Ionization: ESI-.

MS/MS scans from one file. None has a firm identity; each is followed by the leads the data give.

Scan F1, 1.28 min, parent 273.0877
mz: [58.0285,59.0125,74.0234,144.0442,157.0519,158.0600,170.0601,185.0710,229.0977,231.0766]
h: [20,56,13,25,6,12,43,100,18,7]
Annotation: The ion is C14H13N2O4-.

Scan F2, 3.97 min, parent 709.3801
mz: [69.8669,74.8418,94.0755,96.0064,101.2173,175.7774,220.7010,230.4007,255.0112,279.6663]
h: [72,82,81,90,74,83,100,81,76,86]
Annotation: Tentative composition C37H57O13-. This scan alone may not settle the call. Much of the strong signal is not assigned to this ion.

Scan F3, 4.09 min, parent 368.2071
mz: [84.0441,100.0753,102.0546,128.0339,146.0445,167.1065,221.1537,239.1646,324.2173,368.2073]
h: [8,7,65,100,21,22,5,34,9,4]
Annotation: The ion is C19H30NO6-.

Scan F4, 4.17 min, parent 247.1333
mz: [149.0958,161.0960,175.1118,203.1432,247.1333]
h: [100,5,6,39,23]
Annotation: Ion C15H19O3-, likely [M-H]- of C15H20O3; structure open.

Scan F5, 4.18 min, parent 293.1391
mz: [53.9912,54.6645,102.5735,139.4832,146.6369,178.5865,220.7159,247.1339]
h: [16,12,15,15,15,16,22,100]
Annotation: The ion is C16H21O5-. This ion alone may not settle the call. Much of the strong signal is not assigned to this ion.

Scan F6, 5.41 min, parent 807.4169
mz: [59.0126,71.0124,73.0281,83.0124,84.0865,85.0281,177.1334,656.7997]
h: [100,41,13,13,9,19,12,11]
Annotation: The ion is C42H63O15-.

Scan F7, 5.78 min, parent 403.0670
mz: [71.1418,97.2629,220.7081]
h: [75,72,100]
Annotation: The ion is C19H15O10-. This ion alone may not settle the call. Much of the strong signal is not assigned to this ion.

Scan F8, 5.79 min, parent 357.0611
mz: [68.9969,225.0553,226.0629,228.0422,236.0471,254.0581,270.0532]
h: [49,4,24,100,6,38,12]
annotation: [null,"C14H9O3- (loss of C4H4O5)","C14H10O3-•","C13H8O4-•",null,"C15H10O4-•","C15H10O5-•"]
Annotation: [M-H]- of C18H14O8; best candidate, uncertain: Psoromic acid, COc1cc(C(=O)O)c2c(c1C)OC(=O)c1c(C)cc(O)c(C=O)c1O2. Likely class: Depsides and depsidones. (p = 0.53).
Ranked candidates for C18H14O8 [M-H]-: Psoromic acid, COc1cc(C(=O)O)c2c(c1C)OC(=O)c1c(C)cc(O)c(C=O)c1O2 (0.53); something else (0.47)

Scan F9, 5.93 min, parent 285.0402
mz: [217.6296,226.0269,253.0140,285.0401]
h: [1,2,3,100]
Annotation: Ion C15H9O6-, likely [M-H]- of C15H10O6; structure open. (p = 1.00)

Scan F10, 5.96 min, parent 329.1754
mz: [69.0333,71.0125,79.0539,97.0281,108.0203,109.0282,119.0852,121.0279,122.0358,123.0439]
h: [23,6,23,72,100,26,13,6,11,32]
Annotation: Ion C20H25O4-, likely [M-H]- of C20H26O4; structure open.

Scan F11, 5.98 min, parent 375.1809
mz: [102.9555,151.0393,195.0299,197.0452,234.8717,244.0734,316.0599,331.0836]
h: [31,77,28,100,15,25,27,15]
annotation: [null,"C8H7O3-","C9H7O5- (loss of C12H20O)","C9H9O5- (loss of C12H18O)",null,"C14H12O4-•",null,null]
Annotation: Tentative composition C21H27O6-. (p = 0.73)

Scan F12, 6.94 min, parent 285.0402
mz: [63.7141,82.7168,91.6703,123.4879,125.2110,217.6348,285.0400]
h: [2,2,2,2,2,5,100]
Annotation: The ion is C15H9O6-. This scan alone may not settle the call.

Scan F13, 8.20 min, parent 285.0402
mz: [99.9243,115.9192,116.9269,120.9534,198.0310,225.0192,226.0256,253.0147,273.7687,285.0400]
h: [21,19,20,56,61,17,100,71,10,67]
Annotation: The ion is C15H9O6-.
